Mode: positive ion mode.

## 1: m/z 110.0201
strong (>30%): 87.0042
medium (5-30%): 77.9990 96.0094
Probably not a sample metabolite as such: magnesium adduct ion, MgC2H4N3O+. RT 4.1 min.

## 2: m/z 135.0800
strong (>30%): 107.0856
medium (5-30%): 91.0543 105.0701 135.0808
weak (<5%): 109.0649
Likely formula C9H10O ([M+H]+, ion C9H11O+). Likely class: Benzene and substituted derivatives. RT 4.4 min.
Fragment ions: 91.0543 = C7H7+ loss of C2H4O; 105.0701 = C8H9+ loss of CH2O; 107.0856 = C8H11+ loss of CO; 109.0649 = C7H9O+ loss of C2H2; 135.0808 = C9H11O+ precursor
Chance of each structure for C9H10O [M+H]+: 0.15 3,4-Dimethylbenzaldehyde, Cc1ccc(C=O)cc1C; 0.07 2,4-Dimethylbenzaldehyde, Cc1ccc(C=O)c(C)c1; 0.04 3,5-Dimethylbenzaldehyde, Cc1cc(C)cc(C=O)c1; 0.74 something else

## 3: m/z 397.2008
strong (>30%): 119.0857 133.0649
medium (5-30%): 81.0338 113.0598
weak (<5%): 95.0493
Ion formula C24H29O5+; adduct and structure open. A better scan would help confirm this. RT 4.8 min.
Fragment ions: 81.0338 = C5H5O+; 95.0493 = C6H7O+; 113.0598 = C6H9O2+; 119.0857 = C9H11+; 133.0649 = C9H9O+
Chance of each structure for C24H30O6 [M+H-H2O]+: 0.17 Dimethyldibenzylidene sorbitol, Cc1ccc(C2OC3COC(c4ccc(C)c(C)c4)OC3C(C(O)CO)O2)cc1C; 0.06 Cc1ccc(C)c(C2OC3COC(c4cc(C)ccc4C)OC3C(C(O)CO)O2)c1; 0.77 something else

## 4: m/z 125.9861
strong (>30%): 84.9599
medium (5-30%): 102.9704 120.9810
Probably not a sample metabolite as such: calcium adduct ion, CaC3H4NO2+. RT 4.6 min.

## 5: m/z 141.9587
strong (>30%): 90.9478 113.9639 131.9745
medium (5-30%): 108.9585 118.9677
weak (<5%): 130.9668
Reads as inorganic or metal-containing ion. RT 4.2 min.

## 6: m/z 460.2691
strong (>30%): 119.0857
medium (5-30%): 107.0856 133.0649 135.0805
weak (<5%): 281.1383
[M+Na]+ of C25H35N5O2; best candidate, uncertain: N=C(N)c1ccc(OCCCC2CCN(CCCOc3ccc(C(=N)N)cc3)CC2)cc1. A better scan would help confirm this. RT 4.6 min.
Fragment ions: 107.0856 = C8H11+; 119.0857 = C9H11+; 133.0649 = C9H9O+; 135.0805 = C9H11O+; 281.1383 = C14H18N4NaO+
Chance of each structure for C25H35N5O2 [M+Na]+: 0.59 N=C(N)c1ccc(OCCCC2CCN(CCCOc3ccc(C(=N)N)cc3)CC2)cc1; 0.41 something else

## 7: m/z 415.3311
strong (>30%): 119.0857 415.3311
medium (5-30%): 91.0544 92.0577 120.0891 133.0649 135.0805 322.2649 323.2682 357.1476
Ion formula probably C26H43N2O2+. Another ion of the same compound would help confirm this. RT 5.0 min.
Fragment ions: 91.0544 = C7H7+; 119.0857 = C9H11+; 133.0649 = C9H9O+; 135.0805 = C9H11O+; 323.2682 = C19H35N2O2+ loss of C7H8; 415.3311 = C26H43N2O2+ precursor

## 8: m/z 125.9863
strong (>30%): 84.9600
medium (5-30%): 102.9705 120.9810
Probably not a sample metabolite as such: calcium adduct ion, CaC3H4NO2+. RT 4.1 min.

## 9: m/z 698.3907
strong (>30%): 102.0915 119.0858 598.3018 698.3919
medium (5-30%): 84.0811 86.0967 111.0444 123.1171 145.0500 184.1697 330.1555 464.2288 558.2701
Small ions: 123.1171 C9H15+, 119.0858 C9H11+, 111.0444 C6H7O2+, 102.0915 C5H12NO+, 86.0967 C5H12N+, 84.0811 C5H10N+. Tentative formulas, best first: C39H56NO10+ (100% of fragment height). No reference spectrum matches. RT 4.1 min.

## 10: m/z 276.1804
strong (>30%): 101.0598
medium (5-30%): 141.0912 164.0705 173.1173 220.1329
Ion formula probably C13H26NO5+. A better scan would help confirm this. RT 4.3 min.
Fragment ions: 101.0598 = C5H9O2+; 141.0912 = C8H13O2+; 173.1173 = C9H17O3+

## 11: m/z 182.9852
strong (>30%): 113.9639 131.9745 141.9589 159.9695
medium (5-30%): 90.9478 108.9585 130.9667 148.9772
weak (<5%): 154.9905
Reads as inorganic or metal-containing ion. RT 4.1 min.

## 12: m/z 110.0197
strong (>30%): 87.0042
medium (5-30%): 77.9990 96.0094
Probably not a sample metabolite as such: magnesium adduct ion, MgC2H4N3O+. A better scan would help confirm this. RT 4.5 min.

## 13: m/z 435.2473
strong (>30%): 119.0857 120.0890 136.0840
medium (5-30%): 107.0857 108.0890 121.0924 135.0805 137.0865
Small ions: 135.0805 C9H11O+, 119.0857 C9H11+, 107.0857 C8H11+. Tentative formulas, best first: C23H35N2O6+ (69% of fragment height). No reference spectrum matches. RT 4.5 min.

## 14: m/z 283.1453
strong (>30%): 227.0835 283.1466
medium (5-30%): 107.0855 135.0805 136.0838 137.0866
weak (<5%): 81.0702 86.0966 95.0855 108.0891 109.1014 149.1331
Losses from the precursor: C4H8 to 227.0835, C6H10O4 to 137.0866. Small ions: 107.0855 C8H11+, 86.0966 C5H12N+. No formula scored well. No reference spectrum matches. RT 4.5 min.

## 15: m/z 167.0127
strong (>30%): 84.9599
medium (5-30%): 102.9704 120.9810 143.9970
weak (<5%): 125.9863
Reads as inorganic or metal-containing ion. RT 4.5 min.

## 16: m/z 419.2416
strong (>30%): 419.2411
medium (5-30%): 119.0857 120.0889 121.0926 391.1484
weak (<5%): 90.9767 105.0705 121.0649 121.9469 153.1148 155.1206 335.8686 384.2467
Ion formula probably C22H36NaO6+. A better scan would help confirm this. RT 4.3 min.

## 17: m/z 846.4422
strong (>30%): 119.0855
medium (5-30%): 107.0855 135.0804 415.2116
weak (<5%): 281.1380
Tentatively Dimethyldibenzylidene sorbitol, Cc1ccc(C2OC3COC(c4ccc(C)c(C)c4)OC3C(C(O)CO)O2)cc1C or a related isomer (C24H30O6, [2M+NH4]+). Another ion of the same compound would help confirm this. RT 4.5 min.
Fragment ions: 107.0855 = C8H11+; 119.0855 = C9H11+; 135.0804 = C9H11O+; 281.1380 = C15H21O5+; 415.2116 = C24H31O6+

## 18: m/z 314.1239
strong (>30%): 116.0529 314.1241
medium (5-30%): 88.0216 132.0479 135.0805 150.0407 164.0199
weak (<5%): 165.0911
Tentative formulas, best first: C15H24NO2S2+ (100% of fragment height). Top candidate: [M+H]+ of C15H23NO2S2. If C15H24NO2S2+: peaks explained: 165.0911 C10H13O2+, 164.0199 C5H10NOS2+, 150.0407 C5H12NS2+, 135.0805 C9H11O+, 132.0479 C5H10NOS+, 116.0529 C5H10NS+, 88.0216 C3H6NS+. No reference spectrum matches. RT 4.1 min.

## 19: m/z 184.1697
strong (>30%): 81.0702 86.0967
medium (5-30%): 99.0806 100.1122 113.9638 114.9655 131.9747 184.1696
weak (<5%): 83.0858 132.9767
Likely formula C11H21NO ([M+H]+, ion C11H22NO+). RT 4.2 min.
Fragment ions: 81.0702 = C6H9+; 83.0858 = C6H11+; 86.0967 = C5H12N+ loss of C6H10O; 99.0806 = C6H11O+ loss of C5H11N; 100.1122 = C6H14N+ loss of C5H8O; 184.1696 = C11H22NO+ precursor

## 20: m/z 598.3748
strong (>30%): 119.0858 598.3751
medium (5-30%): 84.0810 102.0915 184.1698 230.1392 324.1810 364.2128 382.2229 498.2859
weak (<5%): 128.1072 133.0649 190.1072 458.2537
Tentative formulas, best first: C35H52NO7+ (100% of fragment height). If C35H52NO7+: fragment formulas: 498.2859 C29H40NO6+, 458.2537 C26H36NO6+, 382.2229 C20H32NO6+, 364.2128 C20H30NO5+, 324.1810 C17H26NO5+, 230.1392 C11H20NO4+, 190.1072 C8H16NO4+, 184.1698 C11H22NO+, 133.0649 C9H9O+, 119.0858 C9H11+. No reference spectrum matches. RT 4.2 min.

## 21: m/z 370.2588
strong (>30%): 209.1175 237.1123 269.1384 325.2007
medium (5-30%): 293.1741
Ion formula C20H36NO5+; adduct and structure open. A better scan would help confirm this. RT 4.9 min.
Fragment ions: 209.1175 = C12H17O3+; 269.1384 = C14H21O5+; 293.1741 = C17H25O4+ loss of C3H11NO; 325.2007 = C18H29O5+ loss of C2H7N
Chance of each structure for C20H32O5 [M+NH4]+: 0.15 PGI2, CCCCCC(O)C=CC1C(O)CC2OC(=CCCCC(=O)O)CC21; 0.10 Prostaglandin E2, CCCCCC(O)C=CC1C(O)CC(=O)C1CC=CCCCC(=O)O; 0.03 CC(C)(C)OC(=O)OC12CC3CC(C1)CC(C(=O)OC(C)(C)C)(C3)C2; 0.72 something else

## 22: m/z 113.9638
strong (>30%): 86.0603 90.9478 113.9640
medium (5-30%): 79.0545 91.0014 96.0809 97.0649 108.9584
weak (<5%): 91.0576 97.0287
No formula scored well. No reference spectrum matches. RT 4.2 min.

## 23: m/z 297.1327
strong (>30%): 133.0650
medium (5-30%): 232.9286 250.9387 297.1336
Ion formula probably C15H21O6+. A better scan would help confirm this. RT 4.2 min.
Fragment ions: 133.0650 = C9H9O+; 297.1336 = C15H21O6+ precursor

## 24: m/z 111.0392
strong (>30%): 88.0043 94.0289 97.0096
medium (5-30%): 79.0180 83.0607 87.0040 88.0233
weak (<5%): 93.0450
No formula scored well. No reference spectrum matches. RT 4.1 min.

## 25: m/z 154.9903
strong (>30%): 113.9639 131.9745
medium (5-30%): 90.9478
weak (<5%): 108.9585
Reads as inorganic or metal-containing ion. RT 4.1 min.

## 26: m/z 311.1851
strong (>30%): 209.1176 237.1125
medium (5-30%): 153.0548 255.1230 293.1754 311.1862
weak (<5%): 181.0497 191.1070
Likely formula C17H26O5 ([M+H]+, ion C17H27O5+). RT 4.2 min.
Fragment ions: 153.0548 = C8H9O3+; 181.0497 = C9H9O4+; 191.1070 = C12H15O2+; 209.1176 = C12H17O3+; 237.1125 = C13H17O4+ loss of C4H10O; 255.1230 = C13H19O5+ loss of C4H8; 293.1754 = C17H25O4+ loss of H2O; 311.1862 = C17H27O5+ precursor

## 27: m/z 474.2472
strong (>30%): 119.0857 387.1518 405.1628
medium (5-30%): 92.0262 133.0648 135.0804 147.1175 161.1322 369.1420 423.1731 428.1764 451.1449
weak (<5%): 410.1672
Small ions: 161.1322 C12H17+, 147.1175 C11H15+, 119.0857 C9H11+. No formula scored well. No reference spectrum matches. RT 5.0 min.

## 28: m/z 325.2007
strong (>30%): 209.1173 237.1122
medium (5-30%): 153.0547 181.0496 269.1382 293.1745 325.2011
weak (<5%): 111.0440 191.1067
Likely formula C18H28O5 ([M+H]+, ion C18H29O5+). RT 4.9 min.
Fragment ions: 111.0440 = C6H7O2+; 153.0547 = C8H9O3+; 181.0496 = C9H9O4+; 191.1067 = C12H15O2+; 209.1173 = C12H17O3+; 237.1122 = C13H17O4+ loss of C5H12O; 269.1382 = C14H21O5+ loss of C4H8; 293.1745 = C17H25O4+ loss of CH4O; 325.2011 = C18H29O5+ precursor

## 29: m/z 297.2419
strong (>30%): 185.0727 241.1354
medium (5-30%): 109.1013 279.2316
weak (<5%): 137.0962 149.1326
Likely formula C18H32O3 ([M+H]+, ion C18H33O3+). Some main peaks are unassigned, so the spectrum may be mixed. RT 5.0 min.

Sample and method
Source: Homo sapiens
Acquired on: Q Exactive
Preparation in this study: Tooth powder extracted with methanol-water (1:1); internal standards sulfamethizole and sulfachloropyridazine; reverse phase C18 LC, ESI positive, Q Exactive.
Material: tooth powder
Clinical group: no disease reported
Extract: methanol-water (1:1)
Method: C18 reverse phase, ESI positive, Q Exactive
Dataset: phase2 1000 teeth
